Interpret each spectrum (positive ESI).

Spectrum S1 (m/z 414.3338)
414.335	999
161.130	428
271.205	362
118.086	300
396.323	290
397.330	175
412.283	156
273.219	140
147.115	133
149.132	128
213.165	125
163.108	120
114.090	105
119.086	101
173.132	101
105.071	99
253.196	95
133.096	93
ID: Mass differences fit H2O to 396.323. Small ions: 173.132 C13H17+, 149.132 C11H17+, 133.096 C5H13N2O2+, 119.086 C9H11+, 118.086 C5H12NO2+. Retention time: 7.0 min.

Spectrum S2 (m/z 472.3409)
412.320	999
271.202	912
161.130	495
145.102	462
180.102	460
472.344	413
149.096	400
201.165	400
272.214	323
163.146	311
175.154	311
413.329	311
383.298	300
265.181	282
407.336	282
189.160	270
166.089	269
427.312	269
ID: Mass differences fit C2H4O2 to 412.320. Small ions: 145.102 C11H13+. Retention time: 7.0 min.

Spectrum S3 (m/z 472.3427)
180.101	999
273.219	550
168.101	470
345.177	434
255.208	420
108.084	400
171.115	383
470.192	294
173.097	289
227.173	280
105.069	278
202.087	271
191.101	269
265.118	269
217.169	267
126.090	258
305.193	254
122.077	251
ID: Tentative composition C29H46NO4+. Much of the strong signal is not assigned to this ion. Retention time: 6.4 min.

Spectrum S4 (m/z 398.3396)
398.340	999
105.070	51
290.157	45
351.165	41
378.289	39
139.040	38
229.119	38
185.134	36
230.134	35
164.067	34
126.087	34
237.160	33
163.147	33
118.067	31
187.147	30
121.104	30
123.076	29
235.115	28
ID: Tentative composition C27H44NO+. A better scan would help confirm this. Retention time: 6.8 min.

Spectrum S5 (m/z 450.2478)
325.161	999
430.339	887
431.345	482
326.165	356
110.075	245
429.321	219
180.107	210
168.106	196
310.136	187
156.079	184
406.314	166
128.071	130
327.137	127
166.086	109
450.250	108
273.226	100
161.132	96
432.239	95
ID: Small ions: 161.132 C12H17+, 128.071 C6H10NO2+. Retention time: 5.6 min.

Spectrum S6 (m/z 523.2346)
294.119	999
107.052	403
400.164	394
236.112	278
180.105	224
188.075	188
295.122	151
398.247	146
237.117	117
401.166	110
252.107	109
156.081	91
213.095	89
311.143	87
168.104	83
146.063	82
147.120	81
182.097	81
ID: Small ions: 156.081 C11H10N+. Retention time: 5.6 min.

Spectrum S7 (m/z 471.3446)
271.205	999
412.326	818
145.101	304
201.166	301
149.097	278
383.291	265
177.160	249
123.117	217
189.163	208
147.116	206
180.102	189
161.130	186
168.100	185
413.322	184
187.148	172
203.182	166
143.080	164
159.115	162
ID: Small ions: 149.097 C10H13O+, 145.101 C11H13+, 123.117 C9H15+. Retention time: 7.0 min.

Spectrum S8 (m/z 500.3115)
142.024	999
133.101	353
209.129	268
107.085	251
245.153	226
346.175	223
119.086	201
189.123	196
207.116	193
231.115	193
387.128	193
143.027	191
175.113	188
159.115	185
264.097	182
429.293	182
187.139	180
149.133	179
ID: Small ions: 149.133 C11H17+, 133.101 C10H13+, 119.086 C9H11+. Retention time: 6.7 min.

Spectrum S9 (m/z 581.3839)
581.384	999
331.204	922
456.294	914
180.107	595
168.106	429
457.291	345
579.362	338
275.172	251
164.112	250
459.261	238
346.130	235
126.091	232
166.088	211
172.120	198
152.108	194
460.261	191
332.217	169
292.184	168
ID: Small ions: 152.108 C9H14NO+. Retention time: 5.5 min.

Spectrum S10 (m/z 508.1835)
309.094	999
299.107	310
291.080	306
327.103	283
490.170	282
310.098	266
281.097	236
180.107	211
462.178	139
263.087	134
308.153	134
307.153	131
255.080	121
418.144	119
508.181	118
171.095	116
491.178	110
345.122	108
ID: Mass differences fit H2O to 490.170, CH2O2 to 462.178. Retention time: 5.6 min.

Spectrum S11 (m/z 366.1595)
182.049	999	C6H8N5S+ (C10H16O3 lost)
250.111	521	C11H16N5S+ (C5H8O3 lost)
194.050	320	C7H8N5S+ (C9H16O3 lost)
184.047	101	C5H6N5O3+ (C11H18S lost)
180.100	91
134.042	89
285.078	79	C14H13N4OS+ (C2H11NO2 lost)
107.047	76
307.140	74
126.093	73
205.090	71	C9H17O3S+ (C7H7N5 lost)
183.051	69
251.117	69
181.095	61
235.140	59
211.155	58	C10H19N4O+ (C6H5NO2S lost)
253.156	58
267.069	54	C14H11N4S+ (C2H13NO3 lost)
ID: Tentative composition C16H24N5O3S+. Confidence 0.64. Retention time: 6.3 min.
Chance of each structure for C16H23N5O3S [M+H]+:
- CSc1nc(NCC=C(C)C)c2ncn(C3OC(CO)CC3O)c2n1 (in silico), p=0.11
- CSc1nc(NCC=C(C)C)c2ncn(C3OC(C)C(O)C3O)c2n1 (in silico), p=0.04
- none of these, p=0.85

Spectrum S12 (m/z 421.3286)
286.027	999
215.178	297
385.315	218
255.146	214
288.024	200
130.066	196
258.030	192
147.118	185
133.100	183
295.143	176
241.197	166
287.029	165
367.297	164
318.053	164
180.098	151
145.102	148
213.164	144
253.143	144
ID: Mass differences fit 3 H2O to 367.297. Small ions: 147.118 C11H15+, 145.102 C11H13+. Retention time: 7.0 min.

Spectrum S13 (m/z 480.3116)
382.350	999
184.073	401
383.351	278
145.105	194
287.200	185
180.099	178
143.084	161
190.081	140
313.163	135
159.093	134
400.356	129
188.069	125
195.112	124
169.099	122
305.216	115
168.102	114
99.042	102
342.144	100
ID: Mass differences fit SO3 to 400.356. Retention time: 6.1 min.

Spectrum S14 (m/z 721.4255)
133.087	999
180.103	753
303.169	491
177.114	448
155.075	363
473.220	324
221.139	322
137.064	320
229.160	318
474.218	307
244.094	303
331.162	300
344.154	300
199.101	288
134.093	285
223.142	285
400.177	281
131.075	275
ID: No confident match or formula. Retention time: 5.1 min.

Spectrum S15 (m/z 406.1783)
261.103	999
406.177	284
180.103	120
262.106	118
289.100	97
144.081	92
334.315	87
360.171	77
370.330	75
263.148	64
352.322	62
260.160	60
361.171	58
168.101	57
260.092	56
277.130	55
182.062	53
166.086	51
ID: Small ions: 144.081 C10H10N+. Formula candidates: C20H28N3O4S+ (score 0.38, explains 83%). Retention time: 5.2 min.

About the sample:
Organism or sample type: Homo sapiens
Acquired on: maXis
Study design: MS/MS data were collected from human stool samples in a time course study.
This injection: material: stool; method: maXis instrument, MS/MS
Study: Human Stool Study from Human Stool
MassIVE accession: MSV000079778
